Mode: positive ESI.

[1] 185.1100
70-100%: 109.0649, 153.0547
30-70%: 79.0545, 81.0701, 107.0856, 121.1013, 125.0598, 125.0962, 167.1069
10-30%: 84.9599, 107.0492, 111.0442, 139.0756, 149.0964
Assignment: By mass alone: 121.1013 C9H13+, 107.0856 C8H11+, 81.0701 C6H9+, 79.0545 C6H7+. Observed at 294 s.

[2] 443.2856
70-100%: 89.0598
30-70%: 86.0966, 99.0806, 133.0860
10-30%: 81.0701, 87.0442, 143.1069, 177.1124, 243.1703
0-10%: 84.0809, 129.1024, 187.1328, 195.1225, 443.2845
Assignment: By mass alone: 143.1069 C8H15O2+, 133.0860 C6H13O3+, 129.1024 C6H13N2O+, 99.0806 C6H11O+, 89.0598 C4H9O2+, 87.0442 C4H7O2+, 86.0966 C5H12N+, 84.0809 C5H10N+, 81.0701 C6H9+. Possible markers: 133.0860 (polyethylene glycol unit), 89.0598 (polyethylene glycol unit), 86.0966 (leucine or isoleucine immonium). Observed at 295 s.

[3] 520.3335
70-100%: 86.0966, 87.0442 [C4H7O2+]
30-70%: 89.0598 [C4H9O2+], 120.0809, 129.1024
10-30%: 83.0495 [C5H7O+], 84.0445, 84.0810, 95.0494 [C6H7O+], 113.0600 [C6H9O2+], 116.0708, 131.0704 [C6H11O3+], 133.0861 [C6H13O3+]
0-10%: 136.0761
Assignment: Tentative composition C22H50NO12+. Likely class: Organooxygen compounds. Observed at 297 s.

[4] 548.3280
70-100%: 117.0547 [C5H9O3+]
30-70%: 89.0598 [C4H9O2+ (piece *CCOCCO)]
10-30%: 133.0860 [C6H13O3+ (piece *CCOCCOCCO)], 161.0811 [C7H13O4+]
0-10%: 87.0442 [C4H7O2+], 177.1124 [C8H17O4+ (piece *CCOCCOCCOCCO)]
Assignment: Likely COC(=O)COCCOCCOCCOCCOCCOCCOCCOCCOCCOCCO (C23H46O13, [M+NH4]+). Likely class: Carboxylic acids and derivatives. Observed at 297 s.
Candidates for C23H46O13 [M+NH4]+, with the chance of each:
  0.73 COC(=O)COCCOCCOCCOCCOCCOCCOCCOCCOCCOCCO
  0.04 O=C(O)CCOCCOCCOCCOCCOCCOCCOCCOCCOCCOCCO
  0.23 none of these

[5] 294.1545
70-100%: 87.0442 [C4H7O2+]
30-70%: 105.0547 [C4H9O3+], 155.0703 [C8H11O3+], 173.0809 [C8H13O4+]
10-30%: 191.0914 [C8H15O5+]
0-10%: 259.1174 [C12H19O6+ loss of H2O + NH3]
Assignment: [M+NH4]+ of C12H20O7; best candidate, uncertain: 3R-[3R-(3R-Hydroxybutyryloxy)-butyryloxy)buteric acid, CC(O)CC(=O)OC(C)CC(=O)OC(C)CC(=O)O. Likely class: Carboxylic acids and derivatives. Observed at 297 s.
Candidates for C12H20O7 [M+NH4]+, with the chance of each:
  0.70 3R-[3R-(3R-Hydroxybutyryloxy)-butyryloxy)buteric acid, CC(O)CC(=O)OC(C)CC(=O)OC(C)CC(=O)O
  0.30 none of these

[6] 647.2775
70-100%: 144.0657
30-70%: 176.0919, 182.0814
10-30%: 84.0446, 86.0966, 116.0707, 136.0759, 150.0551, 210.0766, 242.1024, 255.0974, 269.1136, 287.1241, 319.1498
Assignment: Candidate ion formulas, none certain: C27H43N4O14+ 0.69. Top candidate: [M+H]+ of C27H42N4O14. If C27H43N4O14+: peaks explained: 319.1498 C13H23N2O7+, 287.1241 C12H19N2O6+, 269.1136 C12H17N2O5+, 255.0974 C11H15N2O5+, 242.1024 C11H16NO5+, 210.0766 C10H12NO4+, 182.0814 C9H12NO3+, 176.0919 C7H14NO4+, 150.0551 C8H8NO2+, 144.0657 C6H10NO3+, 136.0759 C8H10NO+, 116.0707 C5H10NO2+, 86.0966 C5H12N+, 84.0446 C4H6NO+. Observed at 298 s.

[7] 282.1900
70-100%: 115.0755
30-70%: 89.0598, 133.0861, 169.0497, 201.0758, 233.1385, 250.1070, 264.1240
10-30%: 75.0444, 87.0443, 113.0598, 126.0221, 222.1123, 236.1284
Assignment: By mass alone: 133.0861 C6H13O3+, 89.0598 C4H9O2+, 75.0444 C3H7O2+. Possible markers: 133.0861 (polyethylene glycol unit), 89.0598 (polyethylene glycol unit). Observed at 299 s.

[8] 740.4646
70-100%: 89.0598 [C4H9O2+ (piece *CCOCCO)]
30-70%: 133.0860 [C6H13O3+ (piece *CCOCCOCCO)]
10-30%: 87.0442 [C4H7O2+], 177.1124 [C8H17O4+ (piece *CCOCCOCCOCCO)]
0-10%: 131.0704 [C6H11O3+], 175.0970, 276.9840
Assignment: Likely HO-PEG16-OH, OCCOCCOCCOCCOCCOCCOCCOCCOCCOCCOCCOCCOCCOCCOCCOCCO (C32H66O17, [M+NH4]+). Likely class: Organooxygen compounds. Observed at 300 s.
Candidates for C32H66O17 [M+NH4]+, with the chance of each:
  0.83 HO-PEG16-OH, OCCOCCOCCOCCOCCOCCOCCOCCOCCOCCOCCOCCOCCOCCOCCOCCO
  0.17 none of these

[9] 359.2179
70-100%: 214.1440 [C11H20NO3+]
30-70%: 100.0757 [C5H10NO+]
10-30%: 101.0598 [C5H9O2+], 115.0754 [C6H11O2+]
0-10%: 86.0966 [C5H12N+], 129.0547 [C6H9O3+], 132.1021, 213.1598 [C11H21N2O2+], 327.1920 [C16H27N2O5+ loss of CH4O]
Assignment: Likely formula C17H30N2O6 ([M+H]+, ion C17H31N2O6+). Observed at 300 s.

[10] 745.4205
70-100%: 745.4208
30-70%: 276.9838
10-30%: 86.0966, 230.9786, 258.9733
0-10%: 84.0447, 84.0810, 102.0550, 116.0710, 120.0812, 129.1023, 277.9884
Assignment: By mass alone: 129.1023 C6H13N2O+, 120.0812 C8H10N+, 116.0710 C5H10NO2+, 86.0966 C5H12N+, 84.0810 C5H10N+, 84.0447 C4H6NO+. Possible markers: 86.0966 (leucine or isoleucine immonium). Observed at 300 s.

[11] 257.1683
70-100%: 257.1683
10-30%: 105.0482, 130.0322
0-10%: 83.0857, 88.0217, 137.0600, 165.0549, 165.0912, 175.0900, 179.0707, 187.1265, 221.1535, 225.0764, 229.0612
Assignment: Candidate ion formulas, none certain: C13H25N2OS+ 0.55. Top candidate: [M+H]+ of C13H24N2OS. If C13H25N2OS+: assigned ions: 187.1265 C9H19N2S+, 175.0900 C7H15N2OS+, 130.0322 C5H8NOS+, 105.0482 C3H9N2S+, 88.0217 C3H6NS+, 83.0857 C6H11+. Observed at 301 s.

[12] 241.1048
70-100%: 241.1049 [C10H18NaO5+ (precursor)]
10-30%: 163.0756 [C10H11O2+ loss of H7NaO3]
0-10%: 93.0700 [C7H9+], 107.0857 [C8H11+], 121.0649 [C8H9O+], 135.0805 [C9H11O+], 153.0911 [C9H13O2+ loss of CH5NaO3], 180.1384, 181.0863 [C10H13O3+ loss of H5NaO2], 181.1217, 209.0811, 223.1329, 223.1811, 224.1648
Assignment: Likely formula C10H18O5 ([M+Na]+, ion C10H18NaO5+). Observed at 302 s.

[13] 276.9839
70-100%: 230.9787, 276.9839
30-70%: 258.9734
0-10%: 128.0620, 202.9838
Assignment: Reads as inorganic or metal-containing ion. Observed at 302 s.

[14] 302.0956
70-100%: 302.0957 [C15H16N3O2S+ (precursor)]
30-70%: 270.0695 [C14H12N3OS+ loss of CH4O]
10-30%: 117.0573 [C8H7N+•], 153.0119 [C6H5N2OS+], 185.0379 [C7H9N2O2S+], 228.0591 [C12H10N3S+ loss of C3H6O2]
0-10%: 125.0168 [C5H5N2S+], 207.1016, 210.1123, 221.1172, 235.0969, 253.1070, 267.1225, 285.1324
Assignment: Likely formula C15H15N3O2S ([M+H]+, ion C15H16N3O2S+). A better scan would help confirm this. Observed at 303 s.

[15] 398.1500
70-100%: 266.1071 [C11H16N5OS+]
30-70%: 182.0497 [C6H8N5S+]
10-30%: 248.0965 [C11H14N5S+], 398.1486 [C16H24N5O5S+ (precursor)]
0-10%: 231.0700 [C11H11N4S+]
Assignment: [M+H]+ of C16H23N5O5S; a weak lead is 2-Methylthioribosyl-trans-zeatin, CSc1nc(NCC=C(C)CO)c2ncn(C3OC(CO)C(O)C3O)c2n1 or something close to it. Observed at 303 s.
Candidates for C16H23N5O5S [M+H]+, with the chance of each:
  0.27 2-Methylthioribosyl-trans-zeatin, CSc1nc(NCC=C(C)CO)c2ncn(C3OC(CO)C(O)C3O)c2n1
  0.73 none of these

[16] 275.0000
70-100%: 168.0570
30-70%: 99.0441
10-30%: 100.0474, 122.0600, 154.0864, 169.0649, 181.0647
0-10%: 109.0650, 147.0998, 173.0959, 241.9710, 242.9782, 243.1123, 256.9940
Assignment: Unknown. Observed at 303 s.

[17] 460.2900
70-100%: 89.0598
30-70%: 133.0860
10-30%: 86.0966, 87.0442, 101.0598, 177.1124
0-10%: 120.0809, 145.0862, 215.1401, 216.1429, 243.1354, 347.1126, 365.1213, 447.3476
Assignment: Candidate ion formulas, none certain: C23H42NO8+ 0.41. By mass alone: 145.0862 C7H13O3+, 133.0860 C6H13O3+, 120.0809 C8H10N+, 101.0598 C5H9O2+, 89.0598 C4H9O2+, 87.0442 C4H7O2+, 86.0966 C5H12N+. Possible markers: 133.0860 (polyethylene glycol unit), 89.0598 (polyethylene glycol unit), 86.0966 (leucine or isoleucine immonium). Observed at 304 s.

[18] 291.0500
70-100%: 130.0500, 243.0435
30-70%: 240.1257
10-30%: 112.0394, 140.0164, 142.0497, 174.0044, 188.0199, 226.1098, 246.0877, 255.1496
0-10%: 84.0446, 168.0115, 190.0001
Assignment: By mass alone: 142.0497 C6H8NO3+, 130.0500 C5H8NO3+, 112.0394 C5H6NO2+, 84.0446 C4H6NO+. Observed at 304 s.

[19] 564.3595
70-100%: 87.0442 [C4H7O2+]
30-70%: 86.0965, 89.0599 [C4H9O2+], 120.0810
10-30%: 84.0445, 84.0810, 95.0492 [C6H7O+], 113.0597 [C6H9O2+], 116.0707, 129.1021, 131.0705 [C6H11O3+], 133.0861 [C6H13O3+], 136.0757
0-10%: 102.0549
Assignment: The ion is C24H54NO13+. A better scan would help confirm this. Observed at 306 s.

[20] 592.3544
70-100%: 117.0547 [C5H9O3+]
30-70%: 89.0598 [C4H9O2+ (piece *CCOCCO)]
10-30%: 133.0860 [C6H13O3+ (piece *CCOCCOCCO)], 161.0810 [C7H13O4+]
0-10%: 86.0965, 87.0442 [C4H7O2+], 177.1124 [C8H17O4+ (piece *CCOCCOCCOCCO)]
Assignment: Likely COC(=O)COCCOCCOCCOCCOCCOCCOCCOCCOCCOCCOCCO (C25H50O14, [M+NH4]+). Likely class: Carboxylic acids and derivatives. Observed at 307 s.
Candidates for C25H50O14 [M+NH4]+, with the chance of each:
  0.74 COC(=O)COCCOCCOCCOCCOCCOCCOCCOCCOCCOCCOCCO
  0.26 none of these

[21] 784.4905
70-100%: 89.0598 [C4H9O2+]
30-70%: 86.0965, 133.0860 [C6H13O3+]
10-30%: 84.0447, 84.0810, 87.0441 [C4H7O2+], 116.0708, 120.0807, 129.1024, 146.1178, 177.1119 [C8H17O4+]
0-10%: 102.0552, 136.0757, 157.1341
Assignment: Tentative composition C34H74NO18+. Observed at 307 s.

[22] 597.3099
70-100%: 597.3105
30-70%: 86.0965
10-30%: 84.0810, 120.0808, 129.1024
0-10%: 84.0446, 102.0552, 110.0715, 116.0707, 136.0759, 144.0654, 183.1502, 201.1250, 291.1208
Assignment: Candidate ion formulas, none certain: C23H45N6O12+ 0.23. By mass alone: 144.0654 C6H10NO3+, 136.0759 C8H10NO+, 129.1024 C6H13N2O+, 120.0808 C8H10N+, 116.0707 C5H10NO2+, 110.0715 C5H8N3+, 102.0552 C4H8NO2+, 86.0965 C5H12N+, 84.0810 C5H10N+, 84.0446 C4H6NO+. Possible markers: 136.0759 (tyrosine immonium), 120.0808 (phenylalanine immonium), 86.0965 (leucine or isoleucine immonium). Observed at 307 s.

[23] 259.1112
70-100%: 227.0852 [C10H15N2O2S+ loss of CH4O]
30-70%: 124.0758 [C7H10NO+]
10-30%: 86.0966 [C5H12N+], 259.1108 [C11H19N2O3S+ (precursor)]
0-10%: 96.0809, 97.0397, 101.0597, 135.0805, 136.0758 [C8H10NO+], 146.1176 [C7H16NO2+], 149.0964 [C10H13O+], 181.0861, 209.0775, 209.1173
Assignment: [M+H]+ of C11H18N2O3S; probably COC(=O)CCCCC1SCC2NC(=O)NC21 or a near isomer. Likely class: Biotin and derivatives. Observed at 308 s.
Candidates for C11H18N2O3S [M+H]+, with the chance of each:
  0.18 COC(=O)CCCCC1SCC2NC(=O)NC21
  0.82 none of these

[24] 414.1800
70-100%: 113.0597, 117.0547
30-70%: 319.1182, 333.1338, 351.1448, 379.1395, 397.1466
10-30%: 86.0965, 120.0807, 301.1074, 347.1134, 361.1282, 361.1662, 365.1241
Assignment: Reads as metal adduct ion. Observed at 308 s.

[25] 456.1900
70-100%: 86.0967 [C5H12N+], 421.1440
30-70%: 269.1174 [C17H17O3+], 297.1123 [C18H17O4+], 315.1231 [C18H19O5+], 343.1176 [C17H22KNO4+•], 357.1334 [C18H24KNO4+•], 361.1283 [C17H24KNO5+•], 375.1441 [C18H26KNO5+•], 389.1223, 393.1549, 403.1319, 407.1317, 439.1576
Assignment: Tentative composition C22H31KN3O5+. This ion alone may not settle the call. Observed at 310 s.

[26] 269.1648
70-100%: 252.1384 [C17H18NO+ loss of NH3]
10-30%: 89.0598, 105.0699 [C8H9+], 148.0757 [C9H10NO+], 252.0506
0-10%: 122.0965 [C8H12N+], 159.0805, 177.0909, 181.0860, 191.1068, 195.1379, 237.0708, 237.1485
Assignment: Likely formula C17H20N2O ([M+H]+, ion C17H21N2O+). A better scan would help confirm this. Observed at 311 s.
Candidates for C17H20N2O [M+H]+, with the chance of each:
  0.29 2-(2-aminoethyl)-N-(2-phenylethyl)benzamide, NCCc1ccccc1C(=O)NCCc1ccccc1
  0.03 2-[2-(aminomethyl)phenyl]-N-(2-phenylethyl)acetamide, NCc1ccccc1CC(=O)NCCc1ccccc1
  0.68 none of these

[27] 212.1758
70-100%: 170.1540 [C10H20NO+ loss of CH2N2], 212.1759 [C11H22N3O+ (precursor)]
30-70%: 152.1435 [C10H18N+ loss of CH4N2O]
0-10%: 152.1073, 170.1177, 180.1019
Assignment: Likely formula C11H21N3O ([M+H]+, ion C11H22N3O+). Observed at 311 s.

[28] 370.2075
70-100%: 99.0441 [C5H7O2+], 117.0547 [C5H9O3+]
10-30%: 87.0442 [C4H7O2+], 131.0704 [C6H11O3+]
0-10%: 161.0811 [C7H13O4+]
Assignment: [M+NH4]+ of C15H28O9; a weak lead is COC(=O)CCOCCOCCOCCOCCOCCC(=O)O or something close to it. Observed at 312 s.
Candidates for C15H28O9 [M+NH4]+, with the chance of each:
  0.36 COC(=O)CCOCCOCCOCCOCCOCCC(=O)O
  0.16 COC(=O)CCOCCOCCOCCOCCOCC(=O)OC
  0.48 none of these

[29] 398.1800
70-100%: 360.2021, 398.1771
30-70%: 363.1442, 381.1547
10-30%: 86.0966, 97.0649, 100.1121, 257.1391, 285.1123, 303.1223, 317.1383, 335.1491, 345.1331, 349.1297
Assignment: Precursor loses NH3 to 381.1547. By mass alone: 100.1121 C6H14N+, 97.0649 C6H9O+, 86.0966 C5H12N+. Observed at 313 s.

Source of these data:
Source given for the study: environmental samples
Acquired on: Q Exactive
Preparation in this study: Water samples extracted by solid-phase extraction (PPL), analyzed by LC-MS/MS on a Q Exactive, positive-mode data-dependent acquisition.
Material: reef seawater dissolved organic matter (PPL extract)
Setting: coral reef, Moorea
Extract: solid-phase extraction (PPL)
Title: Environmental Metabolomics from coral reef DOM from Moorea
